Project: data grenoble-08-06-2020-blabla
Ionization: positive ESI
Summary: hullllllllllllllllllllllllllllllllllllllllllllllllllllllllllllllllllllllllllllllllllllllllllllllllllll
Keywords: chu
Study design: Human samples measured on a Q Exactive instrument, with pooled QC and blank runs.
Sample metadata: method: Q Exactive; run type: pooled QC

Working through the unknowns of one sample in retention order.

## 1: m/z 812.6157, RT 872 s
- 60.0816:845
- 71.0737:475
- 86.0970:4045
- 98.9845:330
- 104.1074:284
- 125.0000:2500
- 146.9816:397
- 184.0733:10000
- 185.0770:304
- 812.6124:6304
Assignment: Small ions: 86.0970 C5H12N+, 60.0816 C3H10N+.

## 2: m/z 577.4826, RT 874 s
- 55.0550:1136 <C4H7+>
- 67.0550:1267 <C5H7+>
- 69.0706:1531 <C5H9+>
- 81.0705:2622 <C6H9+>
- 83.0861:1187 <C6H11+>
- 95.0860:1306 <C7H11+>
- 97.1017:794 <C7H13+>
- 105.0703:914 <C8H9+>
- 107.0859:678 <C8H11+>
- 119.0858:885 <C9H11+>
- 121.1014:763 <C9H13+>
- 123.1169:917 <C9H15+>
- 147.1166:1604 <C11H15+>
- 577.4824:10000 <C36H65O5+ (precursor)>
Assignment: Ion formula probably C36H65O5+. This spectrum alone may not be enough to confirm it. Estimated probability 0.63.

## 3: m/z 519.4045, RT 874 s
- 55.0550:642 <C4H7+>
- 67.0550:1097 <C5H7+>
- 69.0707:1034 <C5H9+>
- 71.0499:1270 <C4H7O+>
- 81.0706:1361 <C6H9+>
- 93.0704:686 <C7H9+>
- 95.0860:917 <C7H11+>
- 99.0445:1456 <C5H7O2+>
- 105.0702:672 <C8H9+>
- 299.0624:1235
- 403.3564:3496
- 465.3745:701 <C32H49O2+ (loss of 3 H2O)>
- 501.3938:3613
- 519.4046:10000 <C32H55O5+ (precursor)>
Assignment: Ion formula probably C32H55O5+. Estimated probability 0.54.

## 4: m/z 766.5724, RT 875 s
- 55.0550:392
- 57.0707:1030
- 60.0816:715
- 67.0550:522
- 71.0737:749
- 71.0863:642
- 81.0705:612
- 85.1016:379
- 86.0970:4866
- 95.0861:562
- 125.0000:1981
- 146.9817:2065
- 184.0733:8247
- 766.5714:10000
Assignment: Small ions: 95.0861 C7H11+, 86.0970 C5H12N+, 81.0705 C6H9+, 71.0863 C5H11+, 67.0550 C5H7+, 60.0816 C3H10N+.

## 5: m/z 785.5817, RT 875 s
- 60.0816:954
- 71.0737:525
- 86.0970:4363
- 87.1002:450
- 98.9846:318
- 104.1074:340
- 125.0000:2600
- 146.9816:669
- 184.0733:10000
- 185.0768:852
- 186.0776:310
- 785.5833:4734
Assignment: Small ions: 86.0970 C5H12N+, 60.0816 C3H10N+.

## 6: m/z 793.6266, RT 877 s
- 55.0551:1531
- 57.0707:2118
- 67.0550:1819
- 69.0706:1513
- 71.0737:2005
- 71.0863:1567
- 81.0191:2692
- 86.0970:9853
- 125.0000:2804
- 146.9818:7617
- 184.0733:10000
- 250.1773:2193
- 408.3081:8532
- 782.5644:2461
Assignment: Small ions: 86.0970 C5H12N+, 71.0863 C5H11+, 69.0706 C5H9+, 67.0550 C5H7+.

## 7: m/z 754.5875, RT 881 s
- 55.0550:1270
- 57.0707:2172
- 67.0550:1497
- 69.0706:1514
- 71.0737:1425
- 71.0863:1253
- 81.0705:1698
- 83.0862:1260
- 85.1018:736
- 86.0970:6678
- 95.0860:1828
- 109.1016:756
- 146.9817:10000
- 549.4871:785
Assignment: Small ions: 109.1016 C8H13+, 95.0860 C7H11+, 86.0970 C5H12N+, 85.1018 C6H13+, 83.0862 C6H11+, 81.0705 C6H9+, 71.0863 C5H11+, 69.0706 C5H9+, 67.0550 C5H7+.

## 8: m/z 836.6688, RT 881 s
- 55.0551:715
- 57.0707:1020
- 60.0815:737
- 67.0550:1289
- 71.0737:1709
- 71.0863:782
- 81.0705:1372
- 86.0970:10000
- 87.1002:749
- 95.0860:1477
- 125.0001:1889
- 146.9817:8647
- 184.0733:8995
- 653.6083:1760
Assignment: Likely the lipid SM 42:2;O2 (C47H93N2O6P, [M+Na]+). What was isolated is the M+1 isotope of that ion. Estimated probability 0.71.

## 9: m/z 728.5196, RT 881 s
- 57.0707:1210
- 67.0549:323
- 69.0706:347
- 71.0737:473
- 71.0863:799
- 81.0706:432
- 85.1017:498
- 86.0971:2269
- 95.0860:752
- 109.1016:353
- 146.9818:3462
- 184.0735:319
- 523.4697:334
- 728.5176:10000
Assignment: Small ions: 109.1016 C8H13+, 95.0860 C7H11+, 86.0971 C5H12N+, 85.1017 C6H13+, 81.0706 C6H9+, 71.0863 C5H11+, 69.0706 C5H9+, 67.0549 C5H7+.

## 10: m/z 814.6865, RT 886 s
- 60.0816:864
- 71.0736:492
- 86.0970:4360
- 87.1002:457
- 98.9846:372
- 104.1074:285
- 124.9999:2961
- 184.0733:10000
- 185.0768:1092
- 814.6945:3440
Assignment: Lipid SM 42:2;O2 (C47H93N2O6P, [M+H]+); chains and positions are not fixed. What was isolated is the M+1 isotope of that ion. Estimated probability 0.93.

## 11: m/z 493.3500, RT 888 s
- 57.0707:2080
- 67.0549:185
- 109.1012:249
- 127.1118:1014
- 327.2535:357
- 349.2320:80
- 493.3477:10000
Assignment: Small ions: 127.1118 C8H15O+, 109.1012 C8H13+, 67.0549 C5H7+.

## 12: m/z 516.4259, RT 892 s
- 57.0707:8716 <C4H9+>
- 67.0549:1158 <C5H7+>
- 71.0863:1608 <C5H11+>
- 81.0705:1024 <C6H9+>
- 85.1019:864 <C6H13+>
- 95.0859:872 <C7H11+>
- 109.1015:1047 <C8H13+>
- 127.1118:4070 <C8H15O+>
- 155.1433:1063 <C10H19O+>
- 327.2527:5049
- 355.2838:10000
- 516.4301:5410 <C29H58NO6+ (precursor)>
Assignment: Ion formula C29H58NO6+; adduct and structure open. Estimated probability 1.00.

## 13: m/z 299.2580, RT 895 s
- 57.0707:8228 <C4H9+>
- 67.0550:4906 <C5H7+>
- 69.0706:7206 <C5H9+>
- 71.0862:7491 <C5H11+>
- 81.0705:9027 <C6H9+>
- 83.0861:6713 <C6H11+>
- 95.0860:6341 <C7H11+>
- 97.1017:7283 <C7H13+>
- 225.1023:6505
- 245.2261:5066
- 263.2369:7019
- 271.1437:7533
- 281.2473:4131
- 299.2571:10000 <C18H35O3+ (precursor)>
Assignment: C18H35O3+; most likely C18H34O3 as [M+H]+. No structure assigned. Estimated probability 0.81.
Chance of each structure for C18H34O3 [M+H]+: 30% 9-Oxooctadecanoic acid, CCCCCCCCCC(=O)CCCCCCCC(=O)O; 5% 10-Oxooctadecanoic acid, CCCCCCCCC(=O)CCCCCCCCC(=O)O; 4% FA 18:1+1O, CCCCCCCCC1OC1CCCCCCCC(=O)O; 61% other

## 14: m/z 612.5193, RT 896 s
- 55.0550:1647 <C4H7+>
- 67.0550:2788 <C5H7+>
- 69.0706:2866 <C5H9+>
- 81.0705:3928 <C6H9+>
- 83.0860:1167 <C6H11+>
- 93.0704:2054 <C7H9+>
- 95.0860:2771 <C7H11+>
- 97.1016:1223 <C7H13+>
- 109.1015:1238 <C8H13+>
- 121.1013:2186 <C9H13+>
- 139.1118:1481 <C9H15O+>
- 559.4709:1276
- 577.4817:10000
- 595.4924:3130
Assignment: Ion formula probably C36H70NO6+. Estimated probability 0.65.

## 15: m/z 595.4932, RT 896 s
- 55.0550:1929 <C4H7+>
- 67.0549:2786 <C5H7+>
- 69.0706:2749 <C5H9+>
- 81.0705:3750 <C6H9+>
- 83.0862:1218 <C6H11+>
- 93.0704:1909 <C7H9+>
- 95.0860:2654 <C7H11+>
- 97.1016:1595 <C7H13+>
- 109.1015:1177 <C8H13+>
- 121.1013:2395 <C9H13+>
- 139.1118:1346 <C9H15O+>
- 435.3461:1276
- 559.4722:2032 <C36H63O4+ (loss of 2 H2O)>
- 577.4822:10000
Assignment: Ion formula probably C36H67O6+. Estimated probability 0.88.
